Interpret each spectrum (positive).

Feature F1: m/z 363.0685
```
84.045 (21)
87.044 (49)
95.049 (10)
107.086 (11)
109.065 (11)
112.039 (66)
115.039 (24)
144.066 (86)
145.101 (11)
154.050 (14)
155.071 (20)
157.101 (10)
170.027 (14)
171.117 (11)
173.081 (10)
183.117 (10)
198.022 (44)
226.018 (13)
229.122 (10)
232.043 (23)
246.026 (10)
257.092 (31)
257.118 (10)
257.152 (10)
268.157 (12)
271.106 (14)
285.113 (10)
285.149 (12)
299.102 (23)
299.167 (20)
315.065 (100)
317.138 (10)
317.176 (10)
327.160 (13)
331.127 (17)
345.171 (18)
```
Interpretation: Mass differences fit CH4S to 315.065. Low-mass fragments fit 144.066 C6H10NO3+, 115.039 C5H7O3+, 112.039 C5H6NO2+, 87.044 C4H7O2+, 84.045 C4H6NO+. Formula candidates: C13H19N2O6S2+ 0.48. Elutes at 6.2 min.

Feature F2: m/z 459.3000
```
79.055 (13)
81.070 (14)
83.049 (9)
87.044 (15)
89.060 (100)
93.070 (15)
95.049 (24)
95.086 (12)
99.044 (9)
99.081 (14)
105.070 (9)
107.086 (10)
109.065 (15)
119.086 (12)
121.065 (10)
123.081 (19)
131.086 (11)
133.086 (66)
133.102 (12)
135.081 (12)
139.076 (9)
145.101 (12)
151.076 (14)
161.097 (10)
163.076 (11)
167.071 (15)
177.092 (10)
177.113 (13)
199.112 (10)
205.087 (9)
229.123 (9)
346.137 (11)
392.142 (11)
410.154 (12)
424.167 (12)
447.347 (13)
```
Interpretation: Low-mass fragments fit 133.086 C6H13O3+, 123.081 C8H11O+, 109.065 C7H9O+, 95.049 C6H7O+, 89.060 C4H9O2+. Elutes at 6.1 min.

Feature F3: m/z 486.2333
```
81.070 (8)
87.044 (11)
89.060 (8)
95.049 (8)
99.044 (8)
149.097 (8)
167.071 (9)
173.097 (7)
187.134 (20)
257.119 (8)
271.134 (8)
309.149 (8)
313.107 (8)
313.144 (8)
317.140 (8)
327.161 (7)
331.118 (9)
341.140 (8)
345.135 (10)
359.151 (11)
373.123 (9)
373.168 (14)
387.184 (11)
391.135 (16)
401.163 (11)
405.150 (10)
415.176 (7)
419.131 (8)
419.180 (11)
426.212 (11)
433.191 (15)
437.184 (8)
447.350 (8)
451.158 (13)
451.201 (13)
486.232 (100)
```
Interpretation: Mass differences fit C2H4O2 to 426.212. Ion formula C23H36NO10+; adduct and structure open. This scan alone may not settle the call. Elutes at 6.1 min.

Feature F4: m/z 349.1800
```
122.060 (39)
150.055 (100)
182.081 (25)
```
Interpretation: Low-mass fragments fit 122.060 C7H8NO+. Formula candidates: C15H29N2O5S+ 0.14. Elutes at 6.2 min.

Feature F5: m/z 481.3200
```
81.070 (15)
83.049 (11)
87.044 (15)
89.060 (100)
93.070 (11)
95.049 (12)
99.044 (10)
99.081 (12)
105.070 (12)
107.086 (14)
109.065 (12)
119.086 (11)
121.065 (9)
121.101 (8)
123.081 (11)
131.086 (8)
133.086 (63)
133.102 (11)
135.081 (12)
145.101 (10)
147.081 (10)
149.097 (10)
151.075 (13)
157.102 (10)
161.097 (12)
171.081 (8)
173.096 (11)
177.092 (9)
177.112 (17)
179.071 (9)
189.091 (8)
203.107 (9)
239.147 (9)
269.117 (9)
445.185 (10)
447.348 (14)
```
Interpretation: Low-mass fragments fit 133.086 C6H13O3+, 107.086 C8H11+, 89.060 C4H9O2+, 87.044 C4H7O2+, 81.070 C6H9+. Formula candidates: C24H49O7S+ 0.15. Elutes at 6.2 min.

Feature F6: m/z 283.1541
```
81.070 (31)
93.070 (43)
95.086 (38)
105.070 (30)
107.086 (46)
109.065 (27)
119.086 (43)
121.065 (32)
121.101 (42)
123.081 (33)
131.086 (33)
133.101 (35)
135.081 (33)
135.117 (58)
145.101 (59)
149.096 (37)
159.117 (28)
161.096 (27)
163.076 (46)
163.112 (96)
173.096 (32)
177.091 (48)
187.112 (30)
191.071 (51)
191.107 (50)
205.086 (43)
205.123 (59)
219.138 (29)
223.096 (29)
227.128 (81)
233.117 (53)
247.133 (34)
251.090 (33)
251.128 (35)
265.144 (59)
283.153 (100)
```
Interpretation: Mass differences fit H2O to 265.144, CH4O to 251.128, 2 H2O to 247.133, C6H10O5 to 121.101. C15H23O5+; most likely C15H22O5 as [M+H]+. No structure assigned. This scan alone may not settle the call. Elutes at 6.1 min.
Candidates for C15H22O5 [M+H]+, with the chance of each: artemisinin, CC1CCC2C(C)C(=O)OC3OC4(C)CCC1C32OO4: 0.08; CCC1C(=O)OC2OC3(C)CCC4CCCC1C42OO3: 0.03; not listed: 0.89

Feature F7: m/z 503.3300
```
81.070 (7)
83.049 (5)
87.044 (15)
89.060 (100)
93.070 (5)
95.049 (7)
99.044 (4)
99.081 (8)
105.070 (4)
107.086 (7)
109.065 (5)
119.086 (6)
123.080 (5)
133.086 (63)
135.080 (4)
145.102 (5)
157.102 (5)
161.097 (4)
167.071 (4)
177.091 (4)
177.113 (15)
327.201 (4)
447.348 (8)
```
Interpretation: Low-mass fragments fit 133.086 C6H13O3+, 99.081 C6H11O+, 89.060 C4H9O2+, 87.044 C4H7O2+, 81.070 C6H9+. Elutes at 6.3 min.

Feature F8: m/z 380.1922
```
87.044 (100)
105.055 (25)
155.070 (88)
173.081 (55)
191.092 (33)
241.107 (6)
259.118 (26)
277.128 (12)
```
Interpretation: Fragment formulas: 173.081 C8H13O4+, 155.070 C8H11O3+, 87.044 C4H7O2+. Likely CC(O)CC(=O)OC(C)CC(=O)OC(C)CC(=O)OC(C)CC(=O)O (C16H26O9, [M+NH4]+). Class: Carboxylic acids and derivatives. Elutes at 6.2 min.
Candidates for C16H26O9 [M+NH4]+, with the chance of each: CC(O)CC(=O)OC(C)CC(=O)OC(C)CC(=O)OC(C)CC(=O)O: 0.71; not listed: 0.29

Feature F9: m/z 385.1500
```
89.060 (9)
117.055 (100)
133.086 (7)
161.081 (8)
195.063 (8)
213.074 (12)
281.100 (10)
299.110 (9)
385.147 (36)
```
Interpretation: Best ion formula, uncertain: C18H25O9+. Another ion of the same compound would help confirm this. Elutes at 6.2 min.

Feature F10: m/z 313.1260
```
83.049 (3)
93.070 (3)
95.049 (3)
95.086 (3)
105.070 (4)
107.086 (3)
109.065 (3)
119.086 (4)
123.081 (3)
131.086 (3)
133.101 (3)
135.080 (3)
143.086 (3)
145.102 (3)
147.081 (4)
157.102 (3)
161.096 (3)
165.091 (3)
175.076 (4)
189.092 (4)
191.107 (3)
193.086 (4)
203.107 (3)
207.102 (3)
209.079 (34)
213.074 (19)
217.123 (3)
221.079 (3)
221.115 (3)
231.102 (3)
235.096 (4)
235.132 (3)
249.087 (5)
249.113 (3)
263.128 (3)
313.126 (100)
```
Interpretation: Peaks explained: 235.096 C13H15O4+, 213.074 C8H14NaO5+, 209.079 C9H14NaO4+. C13H22NaO7+; most likely C13H22O7 as [M+Na]+. No structure assigned. Elutes at 6.2 min.
Candidates for C13H22O7 [M+Na]+, with the chance of each: COC(=O)CC(C)OC(=O)CC(C)OC(=O)CC(C)O: 0.11; not listed: 0.89

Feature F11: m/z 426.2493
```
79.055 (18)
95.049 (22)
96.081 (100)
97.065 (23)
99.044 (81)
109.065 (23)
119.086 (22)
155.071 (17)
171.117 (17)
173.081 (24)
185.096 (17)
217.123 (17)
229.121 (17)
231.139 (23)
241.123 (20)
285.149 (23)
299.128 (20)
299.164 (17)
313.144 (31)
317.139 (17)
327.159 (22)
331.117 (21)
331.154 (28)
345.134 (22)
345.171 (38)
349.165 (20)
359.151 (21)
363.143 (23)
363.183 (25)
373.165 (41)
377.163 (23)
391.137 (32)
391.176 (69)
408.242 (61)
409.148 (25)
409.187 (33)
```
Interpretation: Best ion formula, uncertain: C22H36NO7+. This scan alone may not settle the call. Elutes at 6.1 min.

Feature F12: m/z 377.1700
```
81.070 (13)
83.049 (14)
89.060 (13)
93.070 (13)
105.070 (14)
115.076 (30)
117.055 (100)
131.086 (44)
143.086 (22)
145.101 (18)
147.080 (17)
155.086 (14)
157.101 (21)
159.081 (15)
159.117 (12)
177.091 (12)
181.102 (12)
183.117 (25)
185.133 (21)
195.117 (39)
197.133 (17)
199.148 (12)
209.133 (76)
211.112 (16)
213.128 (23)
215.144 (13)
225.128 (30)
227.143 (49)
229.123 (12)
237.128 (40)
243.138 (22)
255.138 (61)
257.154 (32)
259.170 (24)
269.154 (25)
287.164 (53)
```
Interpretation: Likely calcium adduct ion: CaC13H32NO7Na+. Elutes at 6.2 min.

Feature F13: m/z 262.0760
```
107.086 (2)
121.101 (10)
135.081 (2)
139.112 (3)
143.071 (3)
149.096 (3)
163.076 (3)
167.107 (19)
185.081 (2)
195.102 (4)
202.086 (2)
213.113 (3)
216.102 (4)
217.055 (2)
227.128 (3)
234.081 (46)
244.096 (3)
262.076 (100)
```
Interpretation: Reads as metal adduct ion. Elutes at 6.2 min.

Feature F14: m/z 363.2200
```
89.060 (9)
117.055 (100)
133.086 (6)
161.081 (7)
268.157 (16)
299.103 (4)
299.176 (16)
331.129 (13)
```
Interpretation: Low-mass fragments fit 161.081 C7H13O4+, 133.086 C6H13O3+, 117.055 C5H9O3+, 89.060 C4H9O2+. Elutes at 6.1 min.

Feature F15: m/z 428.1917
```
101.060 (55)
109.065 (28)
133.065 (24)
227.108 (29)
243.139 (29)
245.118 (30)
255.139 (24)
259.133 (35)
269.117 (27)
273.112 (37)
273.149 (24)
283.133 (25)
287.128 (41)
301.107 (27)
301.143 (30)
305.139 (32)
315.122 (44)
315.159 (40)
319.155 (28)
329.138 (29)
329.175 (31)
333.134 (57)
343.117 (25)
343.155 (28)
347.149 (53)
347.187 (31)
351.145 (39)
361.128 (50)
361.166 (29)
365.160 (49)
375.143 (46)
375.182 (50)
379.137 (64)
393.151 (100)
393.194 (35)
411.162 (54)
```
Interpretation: Main product ions: 365.160 C19H25O7+, 361.128 C19H21O7+, 347.149 C19H23O6+, 333.134 C18H21O6+, 315.122 C18H19O5+, 101.060 C5H9O2+. C20H30NO9+; most likely C20H26O9 as [M+NH4]+. No structure assigned. Elutes at 6.1 min.

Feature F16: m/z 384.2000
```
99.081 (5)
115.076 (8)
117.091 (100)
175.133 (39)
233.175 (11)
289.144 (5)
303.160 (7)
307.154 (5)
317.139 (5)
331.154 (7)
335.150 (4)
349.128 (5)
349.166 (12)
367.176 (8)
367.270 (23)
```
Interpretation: Low-mass fragments fit 117.091 C6H13O2+, 115.076 C6H11O2+. Elutes at 6.3 min.

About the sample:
Source given for the study: environmental samples
Instrument: Q Exactive
Preparation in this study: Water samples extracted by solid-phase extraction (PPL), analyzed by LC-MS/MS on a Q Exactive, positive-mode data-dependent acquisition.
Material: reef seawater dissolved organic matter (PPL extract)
Setting: coral reef, Moorea
Extract: solid-phase extraction (PPL)
Title: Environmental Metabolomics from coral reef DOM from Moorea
